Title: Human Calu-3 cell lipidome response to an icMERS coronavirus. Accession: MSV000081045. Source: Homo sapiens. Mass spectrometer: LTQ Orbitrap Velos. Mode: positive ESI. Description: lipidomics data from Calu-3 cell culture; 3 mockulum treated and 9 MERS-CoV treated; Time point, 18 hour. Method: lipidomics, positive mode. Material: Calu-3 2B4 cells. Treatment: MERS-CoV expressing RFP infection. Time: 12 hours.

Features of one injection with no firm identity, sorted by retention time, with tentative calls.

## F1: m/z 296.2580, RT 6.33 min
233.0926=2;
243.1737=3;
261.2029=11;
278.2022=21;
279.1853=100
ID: Composition C18H34NO2+; not identified further. This scan alone may not settle the call. Much of the strong signal is not assigned to this ion.

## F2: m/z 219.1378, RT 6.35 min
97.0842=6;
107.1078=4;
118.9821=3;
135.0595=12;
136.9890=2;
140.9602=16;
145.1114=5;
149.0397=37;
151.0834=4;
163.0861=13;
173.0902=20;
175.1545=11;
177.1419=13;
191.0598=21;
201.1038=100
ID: Composition C14H19O2+; not identified further. This scan alone may not settle the call. Much of the strong signal is not assigned to this ion.

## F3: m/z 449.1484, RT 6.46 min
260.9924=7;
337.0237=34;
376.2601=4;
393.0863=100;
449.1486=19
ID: Losses from the precursor: C4H8 to 393.0863. Tentative composition C19H31O8P2+. This scan alone may not settle the call. (p = 0.71).
Chance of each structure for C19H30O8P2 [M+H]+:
  32% CC(C)(C)c1ccc(OP2(=O)OCC3(COP(=O)(O)OC3)CO2)c(C(C)(C)C)c1
  68% not listed

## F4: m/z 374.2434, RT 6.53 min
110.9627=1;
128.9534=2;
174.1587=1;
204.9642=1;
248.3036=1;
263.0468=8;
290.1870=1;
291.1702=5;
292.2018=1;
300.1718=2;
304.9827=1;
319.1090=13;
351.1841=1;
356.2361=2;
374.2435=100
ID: Tentative composition C21H32N3O3+. Another ion of the same compound would help confirm this.

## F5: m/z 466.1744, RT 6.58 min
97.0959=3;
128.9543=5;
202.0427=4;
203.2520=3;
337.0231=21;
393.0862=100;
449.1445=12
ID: Unassigned.

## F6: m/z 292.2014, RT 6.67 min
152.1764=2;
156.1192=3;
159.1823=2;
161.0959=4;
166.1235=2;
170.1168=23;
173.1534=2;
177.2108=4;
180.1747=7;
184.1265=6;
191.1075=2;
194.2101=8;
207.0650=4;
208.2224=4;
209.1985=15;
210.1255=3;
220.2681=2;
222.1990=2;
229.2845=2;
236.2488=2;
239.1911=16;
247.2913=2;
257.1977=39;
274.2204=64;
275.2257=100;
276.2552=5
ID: Tentative composition C16H26N3O2+. This scan alone may not settle the call. Much of the strong signal is not assigned to this ion.

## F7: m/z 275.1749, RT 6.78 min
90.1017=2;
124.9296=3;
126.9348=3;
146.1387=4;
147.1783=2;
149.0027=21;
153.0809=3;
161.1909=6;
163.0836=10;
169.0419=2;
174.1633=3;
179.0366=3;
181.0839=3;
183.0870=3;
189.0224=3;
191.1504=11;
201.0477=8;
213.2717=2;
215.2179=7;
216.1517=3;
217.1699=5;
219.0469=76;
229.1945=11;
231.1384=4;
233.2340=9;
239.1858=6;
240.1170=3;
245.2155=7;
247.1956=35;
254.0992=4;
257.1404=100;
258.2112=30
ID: Tentative composition C16H23N2O2+. Another ion of the same compound would help confirm this. Much of the strong signal is not assigned to this ion.

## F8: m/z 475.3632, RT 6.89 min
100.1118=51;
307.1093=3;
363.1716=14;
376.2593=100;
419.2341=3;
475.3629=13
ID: By mass alone: 100.1118 C6H14N+. Ranked ion formulas (unconfirmed): C27H47N4O3+ 0.25.

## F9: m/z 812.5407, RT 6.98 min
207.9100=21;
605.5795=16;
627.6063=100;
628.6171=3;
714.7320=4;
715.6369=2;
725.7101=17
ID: Tentative composition C44H79NO10P+. This scan alone may not settle the call. (p = 0.78)

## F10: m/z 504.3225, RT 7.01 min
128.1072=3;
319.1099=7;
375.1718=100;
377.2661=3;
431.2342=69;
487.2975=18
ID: Losses from the precursor: NH3 to 487.2975. Tentative composition C29H47NO4P+. (p = 0.59).
Chance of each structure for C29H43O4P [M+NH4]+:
  47% CC(C)(C)c1cc2c(c(C(C)(C)C)c1)OP(=O)(O)Oc1c(cc(C(C)(C)C)cc1C(C)(C)C)C2
  53% not listed

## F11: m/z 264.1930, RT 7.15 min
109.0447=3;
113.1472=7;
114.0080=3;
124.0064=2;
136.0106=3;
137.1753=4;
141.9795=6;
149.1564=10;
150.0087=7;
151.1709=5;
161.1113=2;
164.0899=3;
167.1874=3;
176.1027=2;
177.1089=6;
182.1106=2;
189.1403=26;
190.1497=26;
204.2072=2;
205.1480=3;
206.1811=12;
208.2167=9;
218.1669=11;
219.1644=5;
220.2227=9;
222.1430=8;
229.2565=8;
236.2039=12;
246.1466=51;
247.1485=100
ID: Composition C14H27NNaO2+; not identified further. Another ion of the same compound would help confirm this. Much of the strong signal is not assigned to this ion.

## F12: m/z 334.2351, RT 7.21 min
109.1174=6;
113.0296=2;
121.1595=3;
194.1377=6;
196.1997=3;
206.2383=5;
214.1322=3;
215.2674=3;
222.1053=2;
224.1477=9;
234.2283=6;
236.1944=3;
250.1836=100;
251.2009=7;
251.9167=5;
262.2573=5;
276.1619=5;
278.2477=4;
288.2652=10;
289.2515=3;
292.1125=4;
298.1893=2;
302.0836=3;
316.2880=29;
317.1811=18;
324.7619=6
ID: Composition C18H33NNaO3+; not identified further. Another ion of the same compound would help confirm this. Much of the strong signal is not assigned to this ion.

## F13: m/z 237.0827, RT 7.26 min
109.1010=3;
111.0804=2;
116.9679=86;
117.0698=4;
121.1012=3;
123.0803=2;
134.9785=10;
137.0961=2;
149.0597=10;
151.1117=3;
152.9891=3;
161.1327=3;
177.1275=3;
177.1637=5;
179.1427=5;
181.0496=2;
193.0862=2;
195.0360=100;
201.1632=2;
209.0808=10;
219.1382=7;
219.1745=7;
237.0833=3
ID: Likely calcium adduct ion: CaC8H21O3S+. (p = 0.72)

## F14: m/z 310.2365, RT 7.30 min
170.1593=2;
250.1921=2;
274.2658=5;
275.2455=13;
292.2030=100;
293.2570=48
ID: Composition C18H32NO3+; not identified further. This scan alone may not settle the call. (p = 0.97).
Chance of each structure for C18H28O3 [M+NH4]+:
  10% FA 18:4+1O, CCC=CCC1C(=O)C=CC1CCCCCCCC(=O)O
  90% not listed

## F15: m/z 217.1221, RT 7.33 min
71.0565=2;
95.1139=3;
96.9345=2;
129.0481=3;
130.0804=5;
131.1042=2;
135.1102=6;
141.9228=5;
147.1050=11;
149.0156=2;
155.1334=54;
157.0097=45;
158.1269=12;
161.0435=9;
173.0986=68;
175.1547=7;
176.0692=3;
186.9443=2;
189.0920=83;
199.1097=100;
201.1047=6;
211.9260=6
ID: Losses from the precursor: C2H4 to 189.0920. Tentative composition C14H17O2+. This scan alone may not settle the call. Much of the strong signal is not assigned to this ion.

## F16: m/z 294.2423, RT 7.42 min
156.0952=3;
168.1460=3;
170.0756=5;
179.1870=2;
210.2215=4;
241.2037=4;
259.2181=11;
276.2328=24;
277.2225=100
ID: Losses from the precursor: H2O to 276.2328. Composition C18H32NO2+; not identified further. This scan alone may not settle the call. Much of the strong signal is not assigned to this ion.
